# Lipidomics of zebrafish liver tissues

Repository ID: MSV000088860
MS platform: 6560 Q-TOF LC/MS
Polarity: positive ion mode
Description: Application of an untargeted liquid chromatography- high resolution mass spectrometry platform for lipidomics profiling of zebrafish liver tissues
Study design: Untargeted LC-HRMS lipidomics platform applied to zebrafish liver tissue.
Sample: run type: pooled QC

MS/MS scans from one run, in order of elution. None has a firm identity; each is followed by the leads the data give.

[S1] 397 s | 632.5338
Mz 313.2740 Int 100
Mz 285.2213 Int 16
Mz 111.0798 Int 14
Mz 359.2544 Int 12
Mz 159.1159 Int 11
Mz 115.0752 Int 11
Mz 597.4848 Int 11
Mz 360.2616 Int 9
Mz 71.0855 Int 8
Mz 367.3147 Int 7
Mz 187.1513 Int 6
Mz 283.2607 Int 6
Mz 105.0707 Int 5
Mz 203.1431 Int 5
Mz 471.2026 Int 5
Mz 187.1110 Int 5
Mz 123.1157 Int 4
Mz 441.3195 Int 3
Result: Best ion formula, uncertain: C39H70NO5+.
Annotated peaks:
- 71.0855: C5H11+
- 105.0707: C8H9+
- 111.0798: C7H11O+
- 115.0752: C6H11O2+
- 123.1157: C9H15+
- 159.1159: C12H15+
- 187.1110: C13H15O+
- 203.1431: C14H19O+
- 285.2213: C20H29O+
- 313.2740: C19H37O3+
- 597.4848: C39H65O4+ (loss of H2O + NH3)

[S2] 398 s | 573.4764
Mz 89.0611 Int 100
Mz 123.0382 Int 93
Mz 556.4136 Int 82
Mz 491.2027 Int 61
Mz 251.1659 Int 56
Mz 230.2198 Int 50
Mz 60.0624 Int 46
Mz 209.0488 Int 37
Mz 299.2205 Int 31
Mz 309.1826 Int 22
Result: Best ion formula, uncertain: C33H65O7+. This scan alone may not settle the call.

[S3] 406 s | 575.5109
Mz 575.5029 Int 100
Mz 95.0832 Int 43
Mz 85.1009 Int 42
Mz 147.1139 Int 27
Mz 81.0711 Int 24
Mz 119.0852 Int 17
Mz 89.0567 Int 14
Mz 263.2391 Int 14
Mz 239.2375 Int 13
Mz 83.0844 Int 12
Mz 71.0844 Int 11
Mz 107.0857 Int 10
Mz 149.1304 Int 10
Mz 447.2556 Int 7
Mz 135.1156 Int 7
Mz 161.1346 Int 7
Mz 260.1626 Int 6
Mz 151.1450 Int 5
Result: Best ion formula, uncertain: C37H67O4+. This scan alone may not settle the call.
